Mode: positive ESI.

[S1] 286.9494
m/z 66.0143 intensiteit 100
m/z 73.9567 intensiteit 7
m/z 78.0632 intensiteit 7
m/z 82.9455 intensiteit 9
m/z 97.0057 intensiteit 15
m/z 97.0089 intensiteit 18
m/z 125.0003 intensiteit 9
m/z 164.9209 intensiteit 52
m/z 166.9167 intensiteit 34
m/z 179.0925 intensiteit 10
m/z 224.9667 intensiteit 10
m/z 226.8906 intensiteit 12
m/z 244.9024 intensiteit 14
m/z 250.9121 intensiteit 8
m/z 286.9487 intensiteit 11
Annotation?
Likely inorganic or metal-containing ion. A better scan would help confirm this. The spectrum may be mixed. RT = 2005 s CE 27.5.

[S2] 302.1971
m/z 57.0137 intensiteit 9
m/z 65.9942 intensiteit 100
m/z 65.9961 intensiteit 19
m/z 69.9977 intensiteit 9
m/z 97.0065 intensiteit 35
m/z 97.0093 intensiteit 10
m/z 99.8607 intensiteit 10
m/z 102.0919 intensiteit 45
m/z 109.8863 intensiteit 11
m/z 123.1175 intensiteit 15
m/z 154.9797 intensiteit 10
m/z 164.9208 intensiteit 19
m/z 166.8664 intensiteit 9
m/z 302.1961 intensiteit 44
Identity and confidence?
Fragments with one fitting formula: 123.1175 C9H15+, 102.0919 C5H12NO+. Formula: undetermined. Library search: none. The spectrum may be mixed. RT = 2006 s CE 27.5.

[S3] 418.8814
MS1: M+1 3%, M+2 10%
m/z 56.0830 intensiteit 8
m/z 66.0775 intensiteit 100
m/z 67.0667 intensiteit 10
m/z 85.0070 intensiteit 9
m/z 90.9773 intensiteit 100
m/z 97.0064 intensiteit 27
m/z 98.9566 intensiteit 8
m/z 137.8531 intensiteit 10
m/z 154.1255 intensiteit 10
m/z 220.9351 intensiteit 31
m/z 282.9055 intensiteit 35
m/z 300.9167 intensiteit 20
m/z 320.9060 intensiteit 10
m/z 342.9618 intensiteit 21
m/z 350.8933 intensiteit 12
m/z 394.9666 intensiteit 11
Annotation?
Likely inorganic or metal-containing ion. RT = 2008 s CE 27.5.

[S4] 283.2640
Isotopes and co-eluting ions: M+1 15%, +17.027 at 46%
m/z 55.0551 intensiteit 13 C4H7+
m/z 57.0708 intensiteit 12 C4H9+
m/z 67.0550 intensiteit 19 C5H7+
m/z 69.0707 intensiteit 19 C5H9+
m/z 71.0863 intensiteit 14 C5H11+
m/z 71.0980 intensiteit 11
m/z 73.8749 intensiteit 11
m/z 81.0706 intensiteit 34 C6H9+
m/z 83.0863 intensiteit 25 C6H11+
m/z 85.1017 intensiteit 11 C6H13+
m/z 89.0603 intensiteit 29
m/z 95.0862 intensiteit 73 C7H11+
m/z 97.0081 intensiteit 44
m/z 97.1018 intensiteit 14 C7H13+
m/z 103.0755 intensiteit 11 C5H11O2+
m/z 105.8943 intensiteit 11
m/z 109.1018 intensiteit 54 C8H13+
m/z 114.9619 intensiteit 13
m/z 123.1172 intensiteit 15 C9H15+
m/z 133.0862 intensiteit 12
m/z 135.1172 intensiteit 27 C10H15+
m/z 145.0804 intensiteit 10
m/z 182.7921 intensiteit 11
m/z 208.9071 intensiteit 11
m/z 223.0954 intensiteit 12
m/z 224.9859 intensiteit 11
m/z 247.2437 intensiteit 11 C18H31+
m/z 283.2635 intensiteit 100 C18H35O2+ (precursor)
Best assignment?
Likely formula C18H34O2 ([M+H]+, ion C18H35O2+). RT = 2007 s CE 27.5.

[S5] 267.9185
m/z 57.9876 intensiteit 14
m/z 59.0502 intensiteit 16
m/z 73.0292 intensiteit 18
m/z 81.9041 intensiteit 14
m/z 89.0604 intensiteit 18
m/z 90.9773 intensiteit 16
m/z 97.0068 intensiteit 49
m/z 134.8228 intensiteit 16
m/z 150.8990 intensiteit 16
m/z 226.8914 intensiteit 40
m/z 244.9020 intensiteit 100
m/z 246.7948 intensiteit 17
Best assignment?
Likely inorganic or metal-containing ion. A better scan would help confirm this. The spectrum may be mixed. RT = 2005 s CE 27.5.

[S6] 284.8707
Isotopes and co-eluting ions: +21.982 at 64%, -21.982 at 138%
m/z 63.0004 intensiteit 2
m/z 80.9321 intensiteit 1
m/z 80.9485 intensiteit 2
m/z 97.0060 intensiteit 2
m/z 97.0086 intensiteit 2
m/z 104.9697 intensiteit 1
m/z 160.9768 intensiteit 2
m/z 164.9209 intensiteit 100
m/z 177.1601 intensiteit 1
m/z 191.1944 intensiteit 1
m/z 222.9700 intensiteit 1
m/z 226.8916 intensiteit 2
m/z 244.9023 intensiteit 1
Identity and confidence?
Likely inorganic or metal-containing ion. RT = 2004 s CE 27.5.

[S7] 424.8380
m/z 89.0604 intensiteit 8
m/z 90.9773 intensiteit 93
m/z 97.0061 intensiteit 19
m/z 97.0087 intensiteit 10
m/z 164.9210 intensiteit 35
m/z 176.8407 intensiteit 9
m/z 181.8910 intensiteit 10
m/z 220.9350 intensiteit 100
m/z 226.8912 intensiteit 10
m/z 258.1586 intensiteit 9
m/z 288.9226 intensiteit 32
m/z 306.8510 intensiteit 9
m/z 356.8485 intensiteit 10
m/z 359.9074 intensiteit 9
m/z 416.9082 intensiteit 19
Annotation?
Likely inorganic or metal-containing ion. The spectrum may be mixed. RT = 2003 s CE 27.5.

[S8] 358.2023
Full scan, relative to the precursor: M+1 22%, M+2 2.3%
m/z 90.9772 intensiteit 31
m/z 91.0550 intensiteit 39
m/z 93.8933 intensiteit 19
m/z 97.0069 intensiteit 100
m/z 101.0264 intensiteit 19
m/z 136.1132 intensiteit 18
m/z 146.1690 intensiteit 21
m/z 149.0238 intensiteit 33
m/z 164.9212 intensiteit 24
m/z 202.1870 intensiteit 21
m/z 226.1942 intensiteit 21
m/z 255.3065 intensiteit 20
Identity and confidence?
Tentative composition C21H28NO4+. A better scan would help confirm this. Some main peaks are unassigned, so the spectrum may be mixed. RT = 2007 s CE 27.5.

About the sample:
Source: Homo sapiens
MS platform: Thermo Q Exactive Orbitrap
This injection: time: day 6; treatment: adipogenic differentiation cocktail; method: hexane phase; reversed phase C18; positive mode; strain: TERT-hWA; extract: hexane phase; material: Adipocyte spheroids
Dataset: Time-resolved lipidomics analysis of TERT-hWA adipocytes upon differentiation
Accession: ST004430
